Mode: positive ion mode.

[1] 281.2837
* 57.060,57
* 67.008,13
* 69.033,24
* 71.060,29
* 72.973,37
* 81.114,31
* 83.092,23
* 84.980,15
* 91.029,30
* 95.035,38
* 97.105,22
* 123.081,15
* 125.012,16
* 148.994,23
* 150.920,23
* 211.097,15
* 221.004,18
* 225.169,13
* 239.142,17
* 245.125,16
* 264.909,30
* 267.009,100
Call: Unknown. Elutes at 53.8 min.

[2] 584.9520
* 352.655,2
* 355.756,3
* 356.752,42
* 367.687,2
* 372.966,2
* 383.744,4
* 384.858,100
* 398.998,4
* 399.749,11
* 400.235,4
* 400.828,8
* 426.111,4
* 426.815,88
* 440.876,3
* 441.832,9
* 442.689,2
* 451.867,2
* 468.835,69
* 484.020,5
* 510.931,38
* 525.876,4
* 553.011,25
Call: Reads as inorganic or metal-containing ion. Elutes at 53.9 min.

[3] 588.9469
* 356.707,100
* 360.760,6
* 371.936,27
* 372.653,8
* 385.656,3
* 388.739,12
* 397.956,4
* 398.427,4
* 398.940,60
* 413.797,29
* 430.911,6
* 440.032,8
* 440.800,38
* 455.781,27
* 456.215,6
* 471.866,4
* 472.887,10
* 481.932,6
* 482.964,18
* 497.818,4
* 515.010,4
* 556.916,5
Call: Reads as inorganic or metal-containing ion. Elutes at 53.9 min.

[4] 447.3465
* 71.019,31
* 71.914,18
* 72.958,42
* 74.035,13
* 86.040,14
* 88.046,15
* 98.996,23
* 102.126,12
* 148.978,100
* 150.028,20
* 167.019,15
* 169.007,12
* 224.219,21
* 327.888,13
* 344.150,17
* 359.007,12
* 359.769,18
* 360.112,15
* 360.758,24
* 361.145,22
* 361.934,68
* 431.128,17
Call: Best ion formula, uncertain: C28H47O4+. Some main peaks are unassigned, so the spectrum may be mixed. Elutes at 53.9 min.

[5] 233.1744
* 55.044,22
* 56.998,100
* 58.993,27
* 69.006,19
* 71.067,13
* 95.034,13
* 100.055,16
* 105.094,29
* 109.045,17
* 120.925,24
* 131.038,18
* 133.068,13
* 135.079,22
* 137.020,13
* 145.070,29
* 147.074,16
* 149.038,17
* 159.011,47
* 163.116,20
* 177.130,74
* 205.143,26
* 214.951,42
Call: Best ion formula, uncertain: C12H25O4+. A better scan would help confirm this. Some main peaks are unassigned, so the spectrum may be mixed. Elutes at 53.9 min.

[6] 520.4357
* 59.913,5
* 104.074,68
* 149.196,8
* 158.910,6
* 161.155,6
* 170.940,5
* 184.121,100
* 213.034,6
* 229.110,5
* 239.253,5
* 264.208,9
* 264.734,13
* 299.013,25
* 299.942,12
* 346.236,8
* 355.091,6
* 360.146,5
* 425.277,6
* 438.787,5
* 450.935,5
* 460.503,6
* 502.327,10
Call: Best ion formula, uncertain: C32H58NO4+. A better scan would help confirm this. Some main peaks are unassigned, so the spectrum may be mixed. Elutes at 53.9 min.

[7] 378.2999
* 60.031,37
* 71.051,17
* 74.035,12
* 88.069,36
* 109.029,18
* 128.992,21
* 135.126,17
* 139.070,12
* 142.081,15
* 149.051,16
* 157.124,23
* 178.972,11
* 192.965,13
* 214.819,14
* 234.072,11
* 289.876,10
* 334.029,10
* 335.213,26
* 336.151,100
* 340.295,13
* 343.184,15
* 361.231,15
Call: Best ion formula, uncertain: C23H40NO3+. Some main peaks are unassigned, so the spectrum may be mixed. Elutes at 53.9 min.

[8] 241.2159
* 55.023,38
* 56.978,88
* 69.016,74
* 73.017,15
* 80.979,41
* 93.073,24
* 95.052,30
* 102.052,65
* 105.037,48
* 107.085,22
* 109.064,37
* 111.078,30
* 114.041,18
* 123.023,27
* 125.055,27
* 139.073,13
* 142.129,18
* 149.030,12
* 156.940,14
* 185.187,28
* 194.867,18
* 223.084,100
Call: Unassigned. Elutes at 53.9 min.

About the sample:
Source: Homo sapiens
Instrument: Orbitrap Eclipse
Material: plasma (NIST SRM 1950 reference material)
Method: MS/MS in quadrupole linear ion trap
Project: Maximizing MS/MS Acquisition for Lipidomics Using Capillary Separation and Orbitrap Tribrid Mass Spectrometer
